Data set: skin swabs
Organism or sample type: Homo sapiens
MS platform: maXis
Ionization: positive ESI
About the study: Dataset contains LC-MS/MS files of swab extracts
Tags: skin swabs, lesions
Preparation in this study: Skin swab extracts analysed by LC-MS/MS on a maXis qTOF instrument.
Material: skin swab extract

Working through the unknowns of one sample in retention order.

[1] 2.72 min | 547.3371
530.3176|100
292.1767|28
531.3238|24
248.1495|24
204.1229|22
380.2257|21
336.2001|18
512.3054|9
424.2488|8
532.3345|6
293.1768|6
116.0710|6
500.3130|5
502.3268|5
Best ion formula, uncertain: C24H51O13+. A better scan would help confirm this.

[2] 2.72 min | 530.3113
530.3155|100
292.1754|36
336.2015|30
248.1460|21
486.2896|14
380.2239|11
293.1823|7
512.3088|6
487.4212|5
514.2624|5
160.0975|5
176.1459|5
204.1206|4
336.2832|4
Formula candidates: C27H48NO7S+ (85% of fragment height). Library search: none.

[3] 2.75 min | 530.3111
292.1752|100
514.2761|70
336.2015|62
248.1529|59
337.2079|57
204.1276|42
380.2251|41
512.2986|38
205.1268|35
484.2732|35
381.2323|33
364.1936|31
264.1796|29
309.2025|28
Losses from the precursor: H2O to 512.2986, C2H6O to 484.2732. No formula scored well. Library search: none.

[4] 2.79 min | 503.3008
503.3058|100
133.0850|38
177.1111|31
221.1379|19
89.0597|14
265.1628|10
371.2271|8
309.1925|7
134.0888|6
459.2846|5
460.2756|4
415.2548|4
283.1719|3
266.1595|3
Main product ions: 221.1379 C10H21O5+, 177.1111 C8H17O4+, 133.0850 C6H13O3+. Likely undecaethylene glycol, OCCOCCOCCOCCOCCOCCOCCOCCOCCOCCOCCO (C22H46O12, [M+H]+). Likely class: Organooxygen compounds.
Ranked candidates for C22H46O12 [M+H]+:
undecaethylene glycol, OCCOCCOCCOCCOCCOCCOCCOCCOCCOCCOCCO: 83%
not listed: 17%

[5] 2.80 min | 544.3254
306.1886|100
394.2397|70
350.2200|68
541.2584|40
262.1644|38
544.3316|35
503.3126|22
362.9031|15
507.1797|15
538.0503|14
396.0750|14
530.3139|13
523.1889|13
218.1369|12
Best ion formula, uncertain: C24H50NO12+. This ion alone may not settle the call.

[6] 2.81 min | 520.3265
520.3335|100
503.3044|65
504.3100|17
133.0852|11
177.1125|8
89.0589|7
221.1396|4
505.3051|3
Best ion formula, uncertain: C22H50NO12+. This ion alone may not settle the call.

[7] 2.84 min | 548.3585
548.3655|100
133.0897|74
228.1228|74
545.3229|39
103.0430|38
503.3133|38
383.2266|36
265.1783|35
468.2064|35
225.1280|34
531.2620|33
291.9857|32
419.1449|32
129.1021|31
Best ion formula, uncertain: C24H54NO12+. A better scan would help confirm this.

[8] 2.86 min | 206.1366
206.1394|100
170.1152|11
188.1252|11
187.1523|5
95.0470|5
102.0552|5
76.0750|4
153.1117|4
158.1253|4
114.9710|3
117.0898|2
Losses from the precursor: H2O to 188.1252, 2 H2O to 170.1152. Composition C9H20NO4+; not identified further. A better scan would help confirm this.

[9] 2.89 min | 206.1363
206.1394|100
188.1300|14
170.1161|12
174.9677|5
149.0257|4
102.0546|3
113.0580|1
Losses from the precursor: 2 H2O to 170.1161. Fragments: 188.1300 C9H18NO3+, 170.1161 C9H16NO2+, 102.0546 C4H8NO2+. Likely Dexpanthenol, CC(C)(CO)C(O)C(=O)NCCCO (C9H19NO4, [M+H]+). Likely class: Fatty Acyls.
Ranked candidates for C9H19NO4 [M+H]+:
Dexpanthenol, CC(C)(CO)C(O)C(=O)NCCCO: 90%
not listed: 10%

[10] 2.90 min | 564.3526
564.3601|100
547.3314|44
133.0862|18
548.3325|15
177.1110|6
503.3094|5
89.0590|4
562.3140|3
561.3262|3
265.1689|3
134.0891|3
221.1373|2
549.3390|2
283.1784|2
Peaks explained: 547.3314 C24H51O13+, 177.1110 C8H17O4+, 133.0862 C6H13O3+. Likely dodecaethylene glycol, OCCOCCOCCOCCOCCOCCOCCOCCOCCOCCOCCOCCO (C24H50O13, [M+NH4]+). Likely class: Organooxygen compounds.
Ranked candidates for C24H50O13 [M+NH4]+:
dodecaethylene glycol, OCCOCCOCCOCCOCCOCCOCCOCCOCCOCCOCCOCCO: 80%
not listed: 20%

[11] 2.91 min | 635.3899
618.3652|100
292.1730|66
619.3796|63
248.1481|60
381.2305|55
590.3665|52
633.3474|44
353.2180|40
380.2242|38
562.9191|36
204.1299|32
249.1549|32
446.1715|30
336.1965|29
Best ion formula, uncertain: C28H59O15+. A better scan would help confirm this. Much of the strong signal is not assigned to this ion.

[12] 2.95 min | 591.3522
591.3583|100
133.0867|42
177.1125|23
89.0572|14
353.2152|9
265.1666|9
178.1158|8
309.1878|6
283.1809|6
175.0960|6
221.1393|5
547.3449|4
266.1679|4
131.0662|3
Likely HO-PEG13-OH, OCCOCCOCCOCCOCCOCCOCCOCCOCCOCCOCCOCCOCCO (C26H54O14, [M+H]+).
Ranked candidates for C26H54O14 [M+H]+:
HO-PEG13-OH, OCCOCCOCCOCCOCCOCCOCCOCCOCCOCCOCCOCCOCCO: 83%
not listed: 17%

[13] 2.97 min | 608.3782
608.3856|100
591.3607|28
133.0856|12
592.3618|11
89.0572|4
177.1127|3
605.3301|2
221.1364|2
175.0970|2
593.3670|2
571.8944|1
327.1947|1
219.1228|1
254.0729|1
HO-PEG13-OH, OCCOCCOCCOCCOCCOCCOCCOCCOCCOCCOCCOCCOCCO; C26H54O14, [M+NH4]+. No standard was run. A better scan would help confirm this.
Ranked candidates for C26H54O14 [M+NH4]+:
HO-PEG13-OH, OCCOCCOCCOCCOCCOCCOCCOCCOCCOCCOCCOCCOCCO: 91%
not listed: 9%

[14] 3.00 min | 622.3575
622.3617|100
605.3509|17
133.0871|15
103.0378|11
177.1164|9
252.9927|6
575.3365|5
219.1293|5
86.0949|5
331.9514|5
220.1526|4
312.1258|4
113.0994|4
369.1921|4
Small ions: 103.0378 C4H7O3+, 86.0949 C5H12N+. Possible markers: 86.0949 (leucine or isoleucine immonium). No formula scored well. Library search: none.

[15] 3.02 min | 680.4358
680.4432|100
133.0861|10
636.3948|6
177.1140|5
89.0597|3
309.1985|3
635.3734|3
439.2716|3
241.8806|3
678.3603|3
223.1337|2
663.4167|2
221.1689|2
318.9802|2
Losses from the precursor: C2H7N to 635.3734. Small ions: 89.0597 C4H9O2+. Possible markers: 89.0597 (polyethylene glycol unit). No formula scored well. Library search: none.
